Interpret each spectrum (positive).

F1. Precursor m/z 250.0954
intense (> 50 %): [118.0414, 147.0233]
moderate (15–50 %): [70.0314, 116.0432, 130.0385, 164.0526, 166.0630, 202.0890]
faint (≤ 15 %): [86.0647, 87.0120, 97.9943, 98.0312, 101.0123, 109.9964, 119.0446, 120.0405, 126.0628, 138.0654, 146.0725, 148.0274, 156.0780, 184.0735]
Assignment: Mass differences fit C6H12O6 to 70.0314. No formula scored well. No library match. Elutes at 149 s.

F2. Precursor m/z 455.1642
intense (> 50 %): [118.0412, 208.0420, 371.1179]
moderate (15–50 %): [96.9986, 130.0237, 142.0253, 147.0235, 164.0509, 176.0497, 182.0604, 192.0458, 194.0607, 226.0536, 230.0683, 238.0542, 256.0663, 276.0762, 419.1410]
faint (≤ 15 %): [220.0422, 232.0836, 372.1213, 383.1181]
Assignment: Mass differences fit 2 H2O to 419.1410. Candidate ion formulas, none certain: C24H27N2O5S+ (96% of fragment height). If right, neutral C24H26N2O5S, [M+H]+. If C24H27N2O5S+: fragments: 419.1410 C24H23N2O3S+, 238.0542 C11H12NO3S+, 226.0536 C10H12NO3S+, 220.0422 C11H10NO2S+, 208.0420 C10H10NO2S+, 182.0604 C12H8NO+. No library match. Elutes at 64 s.

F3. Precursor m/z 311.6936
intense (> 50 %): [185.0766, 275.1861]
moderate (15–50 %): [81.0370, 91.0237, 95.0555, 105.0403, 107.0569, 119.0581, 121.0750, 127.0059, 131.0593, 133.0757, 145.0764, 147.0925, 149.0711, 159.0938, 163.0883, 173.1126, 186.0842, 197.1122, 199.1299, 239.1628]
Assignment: No formula scored well. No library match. Elutes at 243 s.

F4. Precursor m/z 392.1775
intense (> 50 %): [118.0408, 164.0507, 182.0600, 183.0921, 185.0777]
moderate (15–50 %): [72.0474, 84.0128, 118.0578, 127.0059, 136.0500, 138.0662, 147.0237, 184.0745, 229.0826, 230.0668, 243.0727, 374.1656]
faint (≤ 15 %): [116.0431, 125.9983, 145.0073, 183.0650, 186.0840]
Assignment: Mass differences fit H2O to 374.1656. No formula scored well. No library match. Elutes at 158 s.

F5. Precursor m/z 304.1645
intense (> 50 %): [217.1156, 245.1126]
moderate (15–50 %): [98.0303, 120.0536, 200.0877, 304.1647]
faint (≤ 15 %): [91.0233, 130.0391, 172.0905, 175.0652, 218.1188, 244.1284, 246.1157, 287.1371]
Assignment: Likely magnesium adduct ion: MgC14H29O3Cl+. Elutes at 29 s.

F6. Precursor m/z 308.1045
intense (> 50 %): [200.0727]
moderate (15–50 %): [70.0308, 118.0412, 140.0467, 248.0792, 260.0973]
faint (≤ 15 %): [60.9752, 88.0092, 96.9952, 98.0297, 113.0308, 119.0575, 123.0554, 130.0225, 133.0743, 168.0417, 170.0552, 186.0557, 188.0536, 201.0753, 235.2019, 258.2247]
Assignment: Low-mass fragments fit 170.0552 C6H8N3O3+, 123.0554 C6H7N2O+. No formula scored well. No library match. Elutes at 201 s.

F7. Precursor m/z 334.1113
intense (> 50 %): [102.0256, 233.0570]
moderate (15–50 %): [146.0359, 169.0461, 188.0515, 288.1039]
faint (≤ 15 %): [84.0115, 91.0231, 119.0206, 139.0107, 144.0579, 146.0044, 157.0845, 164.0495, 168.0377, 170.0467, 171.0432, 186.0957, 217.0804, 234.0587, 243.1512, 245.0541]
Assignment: Mass differences fit CH2O2 to 288.1039, C6H10O4 to 188.0515. No formula scored well. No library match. Elutes at 92 s.

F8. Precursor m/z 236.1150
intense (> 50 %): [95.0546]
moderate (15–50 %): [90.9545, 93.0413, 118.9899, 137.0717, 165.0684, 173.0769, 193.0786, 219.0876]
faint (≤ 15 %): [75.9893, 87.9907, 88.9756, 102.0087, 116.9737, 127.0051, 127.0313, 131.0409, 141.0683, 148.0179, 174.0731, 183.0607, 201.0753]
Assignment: Mass differences fit NH3 to 219.0876. No formula scored well. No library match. Elutes at 159 s.

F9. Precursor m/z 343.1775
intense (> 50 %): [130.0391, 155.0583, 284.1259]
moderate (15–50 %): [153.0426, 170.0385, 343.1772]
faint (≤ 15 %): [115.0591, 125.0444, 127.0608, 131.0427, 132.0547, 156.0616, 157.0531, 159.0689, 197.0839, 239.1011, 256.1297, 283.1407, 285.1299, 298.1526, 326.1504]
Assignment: Mass differences fit NH3 to 326.1504. Candidate ion formulas, none certain: C18H23N4O3+ (56% of fragment height). If right, neutral C18H22N4O3, [M+H]+. If C18H23N4O3+: main product ions: 326.1504 C18H20N3O3+, 132.0547 C7H6N3+, 130.0391 C7H4N3+. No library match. Elutes at 59 s.

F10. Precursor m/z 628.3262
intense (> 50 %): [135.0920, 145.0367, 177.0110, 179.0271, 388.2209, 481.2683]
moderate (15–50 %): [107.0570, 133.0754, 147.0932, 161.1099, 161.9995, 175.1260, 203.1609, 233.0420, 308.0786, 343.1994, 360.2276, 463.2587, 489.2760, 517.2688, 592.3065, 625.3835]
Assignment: Low-mass fragments fit 135.0920 C8H11N2+, 133.0754 C8H9N2+. No formula scored well. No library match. Elutes at 233 s.

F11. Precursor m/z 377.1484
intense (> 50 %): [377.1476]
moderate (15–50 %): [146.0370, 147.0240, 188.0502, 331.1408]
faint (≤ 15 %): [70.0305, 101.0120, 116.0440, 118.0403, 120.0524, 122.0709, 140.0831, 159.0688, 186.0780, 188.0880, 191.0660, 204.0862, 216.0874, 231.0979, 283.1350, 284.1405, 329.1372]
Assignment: Mass differences fit CH2O2 to 331.1408. Low-mass fragments fit 122.0709 C6H8N3+. No formula scored well. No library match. Elutes at 183 s.

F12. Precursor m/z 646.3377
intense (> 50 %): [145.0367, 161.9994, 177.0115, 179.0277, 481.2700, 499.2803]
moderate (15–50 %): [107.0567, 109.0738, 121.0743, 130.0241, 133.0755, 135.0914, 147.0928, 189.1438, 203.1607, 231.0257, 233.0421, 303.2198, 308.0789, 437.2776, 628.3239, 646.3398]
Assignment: Mass differences fit H2O to 628.3239. Low-mass fragments fit 135.0914 C8H11N2+, 133.0755 C8H9N2+. No formula scored well. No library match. Elutes at 218 s.

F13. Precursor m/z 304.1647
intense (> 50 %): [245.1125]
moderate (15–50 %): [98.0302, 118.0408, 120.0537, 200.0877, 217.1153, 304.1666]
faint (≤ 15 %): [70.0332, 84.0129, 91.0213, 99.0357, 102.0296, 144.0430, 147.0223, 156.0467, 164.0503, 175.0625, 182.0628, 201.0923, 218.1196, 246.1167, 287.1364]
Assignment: Likely magnesium adduct ion: MgC14H29O3Cl+. Elutes at 127 s.

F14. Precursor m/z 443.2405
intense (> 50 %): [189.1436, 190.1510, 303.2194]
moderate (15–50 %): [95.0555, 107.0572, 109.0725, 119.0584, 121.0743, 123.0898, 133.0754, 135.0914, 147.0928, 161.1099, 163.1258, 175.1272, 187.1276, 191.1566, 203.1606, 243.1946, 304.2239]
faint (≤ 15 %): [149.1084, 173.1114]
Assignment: Low-mass fragments fit 135.0914 C8H11N2+, 133.0754 C8H9N2+. No formula scored well. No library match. Elutes at 244 s.

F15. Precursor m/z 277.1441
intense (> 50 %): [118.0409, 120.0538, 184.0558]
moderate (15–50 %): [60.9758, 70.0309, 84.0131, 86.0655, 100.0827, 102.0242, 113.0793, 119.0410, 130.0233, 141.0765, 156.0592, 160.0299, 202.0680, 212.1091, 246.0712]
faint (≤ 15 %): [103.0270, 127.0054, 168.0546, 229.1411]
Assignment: Mass differences fit CH4S to 229.1411. Low-mass fragments fit 141.0765 C5H9N4O+. No formula scored well. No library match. Elutes at 152 s.

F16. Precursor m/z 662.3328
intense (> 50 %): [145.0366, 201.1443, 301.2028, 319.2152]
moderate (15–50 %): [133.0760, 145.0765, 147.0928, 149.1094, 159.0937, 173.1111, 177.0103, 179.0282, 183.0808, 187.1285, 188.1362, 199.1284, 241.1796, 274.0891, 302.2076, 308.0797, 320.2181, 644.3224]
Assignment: Mass differences fit H2O to 644.3224. Low-mass fragments fit 133.0760 C8H9N2+. No formula scored well. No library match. Elutes at 191 s.

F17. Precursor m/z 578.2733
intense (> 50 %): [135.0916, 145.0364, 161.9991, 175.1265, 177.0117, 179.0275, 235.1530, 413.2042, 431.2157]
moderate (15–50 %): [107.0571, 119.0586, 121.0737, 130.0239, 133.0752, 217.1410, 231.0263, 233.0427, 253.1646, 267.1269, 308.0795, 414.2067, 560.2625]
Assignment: Mass differences fit H2O to 560.2625. Low-mass fragments fit 135.0916 C8H11N2+, 133.0752 C8H9N2+. No formula scored well. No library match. Elutes at 182 s.

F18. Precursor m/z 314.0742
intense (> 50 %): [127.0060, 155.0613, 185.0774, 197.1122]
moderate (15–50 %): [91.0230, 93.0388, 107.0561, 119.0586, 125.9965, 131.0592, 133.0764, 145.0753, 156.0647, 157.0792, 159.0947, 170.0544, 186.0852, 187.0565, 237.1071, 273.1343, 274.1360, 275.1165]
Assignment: Low-mass fragments fit 145.0753 C9H9N2+, 133.0764 C8H9N2+. No formula scored well. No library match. Elutes at 242 s.

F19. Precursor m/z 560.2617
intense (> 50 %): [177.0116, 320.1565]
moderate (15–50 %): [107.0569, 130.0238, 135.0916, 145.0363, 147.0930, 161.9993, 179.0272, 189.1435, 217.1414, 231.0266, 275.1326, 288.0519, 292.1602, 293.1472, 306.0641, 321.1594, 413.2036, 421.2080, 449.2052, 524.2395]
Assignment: Mass differences fit 2 H2O to 524.2395. Low-mass fragments fit 135.0916 C8H11N2+. No formula scored well. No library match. Elutes at 199 s.

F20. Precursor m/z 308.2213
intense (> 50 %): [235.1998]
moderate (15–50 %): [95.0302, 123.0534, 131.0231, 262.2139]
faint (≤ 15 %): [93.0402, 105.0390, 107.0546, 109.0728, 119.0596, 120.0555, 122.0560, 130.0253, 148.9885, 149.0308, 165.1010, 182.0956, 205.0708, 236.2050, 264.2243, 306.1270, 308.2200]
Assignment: No formula scored well. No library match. Elutes at 206 s.

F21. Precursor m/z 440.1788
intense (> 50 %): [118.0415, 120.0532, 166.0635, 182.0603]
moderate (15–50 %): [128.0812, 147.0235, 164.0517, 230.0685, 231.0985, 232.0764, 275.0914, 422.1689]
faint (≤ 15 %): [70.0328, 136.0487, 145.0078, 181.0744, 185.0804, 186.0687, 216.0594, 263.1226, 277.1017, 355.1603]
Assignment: Mass differences fit H2O to 422.1689. Low-mass fragments fit 128.0812 C5H10N3O+. No formula scored well. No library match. Elutes at 179 s.

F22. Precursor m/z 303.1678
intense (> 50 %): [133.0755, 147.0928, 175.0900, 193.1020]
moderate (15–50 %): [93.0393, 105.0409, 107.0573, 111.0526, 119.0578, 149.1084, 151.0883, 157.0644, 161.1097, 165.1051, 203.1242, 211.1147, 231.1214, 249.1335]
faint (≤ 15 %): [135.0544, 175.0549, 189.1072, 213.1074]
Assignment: Low-mass fragments fit 133.0755 C8H9N2+. No formula scored well. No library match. Elutes at 188 s.

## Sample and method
Organism or sample type: Amanita pachycolea
Instrument: impact HD
Material: mushroom fruiting body tissue
Extract: methanol
Setting: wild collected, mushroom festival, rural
Title: Mount Pisgah Mushrooms 2019 Samples
